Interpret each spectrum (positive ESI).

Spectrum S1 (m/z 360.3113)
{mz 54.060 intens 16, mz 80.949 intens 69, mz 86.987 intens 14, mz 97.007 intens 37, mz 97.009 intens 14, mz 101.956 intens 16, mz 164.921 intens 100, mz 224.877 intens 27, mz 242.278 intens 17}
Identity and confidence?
Ion formula probably C20H42NO4+. This ion alone may not settle the call. Much of the strong signal is not assigned to this ion. RT = 214 s CE 27.5.

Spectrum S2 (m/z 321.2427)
{mz 57.071 intens 61 C4H9+, mz 73.002 intens 17, mz 80.949 intens 41, mz 96.018 intens 16, mz 97.008 intens 85, mz 107.050 intens 83 C7H7O+, mz 120.997 intens 16, mz 128.121 intens 17, mz 135.081 intens 87 C9H11O+ (C11H22O2 lost), mz 149.024 intens 27, mz 163.112 intens 42 C11H15O+ (C9H18O2 lost), mz 164.921 intens 17, mz 170.886 intens 18, mz 181.086 intens 100 C10H13O3+ (C10H20 lost), mz 216.877 intens 19, mz 228.931 intens 21, mz 237.282 intens 17, mz 291.724 intens 17}
Annotation?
Ion formula probably C20H33O3+. Confidence 0.90. RT = 176 s CE 27.5.

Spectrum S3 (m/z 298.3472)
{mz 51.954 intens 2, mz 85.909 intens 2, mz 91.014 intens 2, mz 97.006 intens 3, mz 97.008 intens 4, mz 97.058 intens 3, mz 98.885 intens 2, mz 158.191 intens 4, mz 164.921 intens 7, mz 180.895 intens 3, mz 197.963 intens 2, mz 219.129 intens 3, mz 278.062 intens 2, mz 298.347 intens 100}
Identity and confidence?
Ion formula probably C20H44N+. RT = 177 s CE 27.5.

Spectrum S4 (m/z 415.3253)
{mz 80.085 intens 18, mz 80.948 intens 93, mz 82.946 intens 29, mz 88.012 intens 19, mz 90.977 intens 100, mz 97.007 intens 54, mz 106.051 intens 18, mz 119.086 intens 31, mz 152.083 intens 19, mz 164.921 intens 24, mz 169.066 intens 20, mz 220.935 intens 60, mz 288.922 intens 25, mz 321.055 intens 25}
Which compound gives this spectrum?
The ion is C23H44NO5+. The selected precursor is its M+1 isotope peak. RT = 185 s CE 27.5.

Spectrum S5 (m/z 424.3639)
{mz 57.071 intens 11 C4H9+, mz 66.070 intens 61, mz 66.072 intens 14, mz 71.086 intens 11 C5H11+, mz 82.946 intens 10, mz 89.060 intens 100, mz 90.977 intens 62, mz 97.007 intens 27, mz 105.070 intens 20 C8H9+, mz 133.086 intens 92, mz 149.118 intens 9 C7H17O3+, mz 164.921 intens 21, mz 177.113 intens 18, mz 195.124 intens 10 C8H19O5+, mz 220.934 intens 42, mz 239.150 intens 63 C10H23O6+ (C12H27N lost), mz 288.923 intens 10, mz 306.853 intens 23}
Annotation?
[M+NH4]+ of C22H46O6; a weak lead is Laureth-5, CCCCCCCCCCCCOCCOCCOCCOCCOCCO or something close to it. Class: Organooxygen compounds. Confidence 0.57. RT = 205 s CE 27.5.
Possible structures for C22H46O6 [M+NH4]+ (probability): Laureth-5, CCCCCCCCCCCCOCCOCCOCCOCCOCCO 0.57; CCCCCCCCCCC(C)OCCOCCOCCOCCOCCO 0.11; not listed 0.32

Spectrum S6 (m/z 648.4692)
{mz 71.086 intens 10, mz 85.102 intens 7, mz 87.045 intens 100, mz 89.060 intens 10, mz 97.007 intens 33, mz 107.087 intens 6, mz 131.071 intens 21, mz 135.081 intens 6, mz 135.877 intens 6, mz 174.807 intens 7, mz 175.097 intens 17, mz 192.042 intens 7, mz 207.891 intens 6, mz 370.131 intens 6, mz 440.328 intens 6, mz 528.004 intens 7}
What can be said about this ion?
Fragments with one fitting formula: 135.081 C9H11O+, 131.071 C6H11O3+, 89.060 C4H9O2+, 87.045 C4H7O2+, 85.102 C6H13+, 71.086 C5H11+. Formula: undetermined. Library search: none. RT = 176 s CE 27.5.

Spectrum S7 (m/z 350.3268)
{mz 57.071 intens 17 C4H9+, mz 65.054 intens 8, mz 65.896 intens 27, mz 65.898 intens 50, mz 71.086 intens 29 C5H11+, mz 80.949 intens 15, mz 85.102 intens 18 C6H13+, mz 87.081 intens 8 C5H11O+, mz 89.060 intens 85, mz 90.977 intens 21, mz 97.005 intens 11, mz 97.009 intens 17, mz 107.071 intens 11 C4H11O3+, mz 133.086 intens 15, mz 151.097 intens 100 C6H15O4+ (C13H29N lost), mz 164.921 intens 47, mz 165.113 intens 10 C7H17O4+ (C12H27N lost), mz 340.078 intens 7}
What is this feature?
Likely formula C19H40O4 ([M+NH4]+, ion C19H44NO4+). Confidence 0.89. RT = 194 s CE 27.5.
Possible structures for C19H40O4 [M+NH4]+ (probability): 2-[2-(2-tridecoxyethoxy)ethoxy]ethanol, CCCCCCCCCCCCCOCCOCCOCCO 0.49; 2-[2-(2-tridecan-2-yloxyethoxy)ethoxy]ethanol, CCCCCCCCCCCC(C)OCCOCCOCCO 0.05; not listed 0.46

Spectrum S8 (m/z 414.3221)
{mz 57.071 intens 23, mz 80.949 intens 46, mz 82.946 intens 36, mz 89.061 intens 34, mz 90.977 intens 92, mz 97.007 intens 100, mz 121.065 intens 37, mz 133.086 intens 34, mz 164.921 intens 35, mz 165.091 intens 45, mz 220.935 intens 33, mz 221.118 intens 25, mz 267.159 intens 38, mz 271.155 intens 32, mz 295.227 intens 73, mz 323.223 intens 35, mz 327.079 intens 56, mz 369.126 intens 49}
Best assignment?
The ion is C23H44NO5+. This scan alone may not settle the call. Much of the strong signal is not assigned to this ion. RT = 180 s CE 27.5.

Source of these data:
Organism: Homo sapiens
Instrument: Thermo Q Exactive Orbitrap
Extract: hexane phase
Method: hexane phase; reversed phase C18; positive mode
Material: Adipocyte spheroids
Treatment: adipogenic differentiation cocktail
Strain: TERT-hWA
Time: day 19
Title: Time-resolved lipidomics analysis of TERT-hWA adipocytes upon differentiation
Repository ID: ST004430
